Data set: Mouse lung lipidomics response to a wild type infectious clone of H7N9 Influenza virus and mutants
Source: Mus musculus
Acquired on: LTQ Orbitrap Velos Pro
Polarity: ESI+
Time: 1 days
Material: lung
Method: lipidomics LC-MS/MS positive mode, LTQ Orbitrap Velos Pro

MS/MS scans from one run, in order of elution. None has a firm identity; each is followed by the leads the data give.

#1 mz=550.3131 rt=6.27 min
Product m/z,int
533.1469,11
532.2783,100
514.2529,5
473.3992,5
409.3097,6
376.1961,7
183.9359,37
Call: Tentative composition C26H49NO9P+. A better scan would help confirm this.

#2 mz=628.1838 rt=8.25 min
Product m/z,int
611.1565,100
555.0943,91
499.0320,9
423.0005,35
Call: Neutral losses: NH3 to 611.1565. Tentative formulas, best first: C22H34N3O18+ (score 0.61, explains 93%). If C22H34N3O18+: main product ions: 611.1565 C22H31N2O18+, 555.0943 C18H23N2O18+.

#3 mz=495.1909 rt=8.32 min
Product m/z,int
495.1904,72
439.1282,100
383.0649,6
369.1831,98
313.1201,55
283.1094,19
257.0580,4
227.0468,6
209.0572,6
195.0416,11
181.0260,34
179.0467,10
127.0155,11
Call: Neutral losses: C4H8 to 439.1282. Tentative formulas, best first: C21H37O9P2+ (score 0.60, explains 97%). Top candidate: [M+H]+ of C21H36O9P2. If C21H37O9P2+: peaks explained: 439.1282 C17H29O9P2+, 369.1831 C19H30O5P+.

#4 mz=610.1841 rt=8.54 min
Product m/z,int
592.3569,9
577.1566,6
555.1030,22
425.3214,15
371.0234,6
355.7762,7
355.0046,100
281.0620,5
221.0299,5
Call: Likely siloxane background ion. A better scan would help confirm this.

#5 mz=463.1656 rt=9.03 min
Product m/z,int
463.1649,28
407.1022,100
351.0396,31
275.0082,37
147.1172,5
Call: Neutral losses: C4H8 to 407.1022. Tentative formulas, best first: C29H23N2O4+ (score 0.34, explains 94%).

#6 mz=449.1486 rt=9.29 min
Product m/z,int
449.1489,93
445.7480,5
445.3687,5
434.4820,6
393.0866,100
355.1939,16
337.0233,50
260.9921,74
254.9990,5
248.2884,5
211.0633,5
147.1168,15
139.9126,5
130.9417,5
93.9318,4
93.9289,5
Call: Neutral losses: C4H8 to 393.0866. By mass alone: 147.1168 C11H15+. Tentative formulas, best first: C20H25N4O6S+ (score 0.40, explains 61%).

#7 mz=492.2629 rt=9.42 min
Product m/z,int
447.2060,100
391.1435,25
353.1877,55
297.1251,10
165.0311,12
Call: Neutral losses: C2H7N to 447.2060. Tentative formulas, best first: C23H44NO6P2+ (score 0.53, explains 100%). Top candidate: [M+H]+ of C23H43NO6P2. If C23H44NO6P2+: fragment formulas: 447.2060 C21H37O6P2+, 391.1435 C17H29O6P2+.

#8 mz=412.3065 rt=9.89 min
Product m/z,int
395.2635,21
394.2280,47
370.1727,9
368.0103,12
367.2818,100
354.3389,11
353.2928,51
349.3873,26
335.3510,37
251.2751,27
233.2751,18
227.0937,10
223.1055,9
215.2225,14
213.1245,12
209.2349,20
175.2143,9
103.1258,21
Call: Composition C23H42NO5+; not identified further. A better scan would help confirm this.

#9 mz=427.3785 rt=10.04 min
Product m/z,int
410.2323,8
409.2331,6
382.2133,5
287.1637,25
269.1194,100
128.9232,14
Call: Composition C26H51O4+; not identified further. A better scan would help confirm this. Much of the strong signal is not assigned to this ion.

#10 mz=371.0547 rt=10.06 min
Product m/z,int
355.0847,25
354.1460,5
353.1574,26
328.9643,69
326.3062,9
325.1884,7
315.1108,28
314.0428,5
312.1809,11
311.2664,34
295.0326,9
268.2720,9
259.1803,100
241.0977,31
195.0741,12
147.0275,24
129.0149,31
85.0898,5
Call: Likely metal adduct ion. A better scan would help confirm this.

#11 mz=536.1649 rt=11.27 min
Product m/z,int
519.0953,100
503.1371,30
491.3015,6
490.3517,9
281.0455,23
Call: Likely siloxane background ion. A better scan would help confirm this.

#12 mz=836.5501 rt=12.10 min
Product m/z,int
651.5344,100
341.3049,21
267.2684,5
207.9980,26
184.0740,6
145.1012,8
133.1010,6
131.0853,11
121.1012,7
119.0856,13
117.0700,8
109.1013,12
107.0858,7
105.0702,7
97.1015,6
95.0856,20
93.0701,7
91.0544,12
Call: By mass alone: 119.0856 C9H11+, 95.0856 C7H11+, 91.0544 C7H7+.

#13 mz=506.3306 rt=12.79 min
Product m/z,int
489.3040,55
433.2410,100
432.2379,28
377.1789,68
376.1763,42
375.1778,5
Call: Neutral losses: NH3 to 489.3040.

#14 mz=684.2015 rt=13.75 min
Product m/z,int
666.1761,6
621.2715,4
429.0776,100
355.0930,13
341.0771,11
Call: Likely siloxane background ion. A better scan would help confirm this.

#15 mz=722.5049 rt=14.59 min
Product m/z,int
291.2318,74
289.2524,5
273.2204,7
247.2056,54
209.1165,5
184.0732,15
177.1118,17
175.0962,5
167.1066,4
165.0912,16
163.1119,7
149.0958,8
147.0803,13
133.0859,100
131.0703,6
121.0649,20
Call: Fragment formulas: 291.2318 C19H31O2+, 247.2056 C17H27O+, 177.1118 C8H17O4+, 165.0912 C10H13O2+, 133.0859 C6H13O3+, 121.0649 C8H9O+. Tentatively CCCCCCCCCc1ccc(OCCOCCOCCOCCOCCOCCOCCOCCOCCOCCOCCO)cc1 or a related isomer (C37H68O12, [M+NH4]+).
Possible structures for C37H68O12 [M+NH4]+ (probability): CCCCCCCCCc1ccc(OCCOCCOCCOCCOCCOCCOCCOCCOCCOCCOCCO)cc1: 0.22; CCCCCCC(C)(C)c1ccc(OCCOCCOCCOCCOCCOCCOCCOCCOCCOCCOCCO)cc1: 0.05; CCC(C)CCC(CC)c1ccc(OCCOCCOCCOCCOCCOCCOCCOCCOCCOCCOCCO)cc1: 0.05; CCCCCC(C)(CC)c1ccc(OCCOCCOCCOCCOCCOCCOCCOCCOCCOCCOCCO)cc1: 0.04; something else: 0.64

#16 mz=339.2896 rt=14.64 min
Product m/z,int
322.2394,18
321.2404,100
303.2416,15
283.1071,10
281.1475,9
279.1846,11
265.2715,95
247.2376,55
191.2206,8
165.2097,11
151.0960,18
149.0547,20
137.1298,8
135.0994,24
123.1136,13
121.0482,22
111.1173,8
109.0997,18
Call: Composition C21H39O3+; not identified further. A better scan would help confirm this. Much of the strong signal is not assigned to this ion.

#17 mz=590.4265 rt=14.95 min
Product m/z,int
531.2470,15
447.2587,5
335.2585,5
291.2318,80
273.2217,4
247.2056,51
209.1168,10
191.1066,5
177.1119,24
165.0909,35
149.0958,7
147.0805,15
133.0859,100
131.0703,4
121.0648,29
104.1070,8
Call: Fragment formulas: 291.2318 C19H31O2+, 247.2056 C17H27O+, 165.0909 C10H13O2+. Tentatively CCCCCCCCCc1ccc(OCCOCCOCCOCCOCCOCCOCCOCCO)cc1 or a related isomer (C31H56O9, [M+NH4]+).
Possible structures for C31H56O9 [M+NH4]+ (probability): CCCCCCCCCc1ccc(OCCOCCOCCOCCOCCOCCOCCOCCO)cc1: 0.23; CCCCCCC(C)(C)c1ccc(OCCOCCOCCOCCOCCOCCOCCOCCO)cc1: 0.08; CCCCC(CCCC)c1ccc(OCCOCCOCCOCCOCCOCCOCCOCCO)cc1: 0.04; CCC(C)CCC(CC)c1ccc(OCCOCCOCCOCCOCCOCCOCCOCCO)cc1: 0.04; something else: 0.61

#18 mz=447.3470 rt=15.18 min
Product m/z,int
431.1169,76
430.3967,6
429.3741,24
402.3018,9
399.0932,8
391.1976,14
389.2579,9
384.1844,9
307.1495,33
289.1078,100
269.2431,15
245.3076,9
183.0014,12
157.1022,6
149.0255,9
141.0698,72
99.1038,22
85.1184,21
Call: Assigned ions: 157.1022 C12H13+, 141.0698 C11H9+. Tentative composition C28H47O4+. Much of the strong signal is not assigned to this ion.

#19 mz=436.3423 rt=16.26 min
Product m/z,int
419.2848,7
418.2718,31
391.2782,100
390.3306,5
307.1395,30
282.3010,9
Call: Tentative composition C26H46NO4+. A better scan would help confirm this. Much of the strong signal is not assigned to this ion.

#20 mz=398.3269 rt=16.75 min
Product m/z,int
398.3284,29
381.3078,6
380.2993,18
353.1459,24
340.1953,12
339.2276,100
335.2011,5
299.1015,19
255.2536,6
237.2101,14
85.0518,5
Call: Composition C23H44NO4+; not identified further. A better scan would help confirm this. Much of the strong signal is not assigned to this ion.

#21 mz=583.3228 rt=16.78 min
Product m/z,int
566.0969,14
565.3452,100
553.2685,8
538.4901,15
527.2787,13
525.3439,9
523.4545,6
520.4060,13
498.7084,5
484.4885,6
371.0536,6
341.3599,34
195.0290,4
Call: Tentative composition C32H48NaO8+. A better scan would help confirm this. Much of the strong signal is not assigned to this ion.

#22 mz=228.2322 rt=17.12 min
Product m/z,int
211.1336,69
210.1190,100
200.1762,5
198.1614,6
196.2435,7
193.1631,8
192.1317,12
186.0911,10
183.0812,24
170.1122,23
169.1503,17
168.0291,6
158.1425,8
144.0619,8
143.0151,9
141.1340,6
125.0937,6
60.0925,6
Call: Tentative composition C14H30NO+. Much of the strong signal is not assigned to this ion.

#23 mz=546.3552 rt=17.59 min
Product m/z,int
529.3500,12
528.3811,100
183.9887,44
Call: Composition C28H53NO7P+; not identified further. A better scan would help confirm this. Much of the strong signal is not assigned to this ion.

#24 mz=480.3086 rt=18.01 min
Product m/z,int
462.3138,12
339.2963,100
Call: Tentative composition C23H47NO7P+.

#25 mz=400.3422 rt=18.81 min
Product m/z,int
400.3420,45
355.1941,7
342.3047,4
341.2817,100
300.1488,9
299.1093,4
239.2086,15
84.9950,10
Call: Composition C23H46NO4+; not identified further. A better scan would help confirm this. Much of the strong signal is not assigned to this ion.
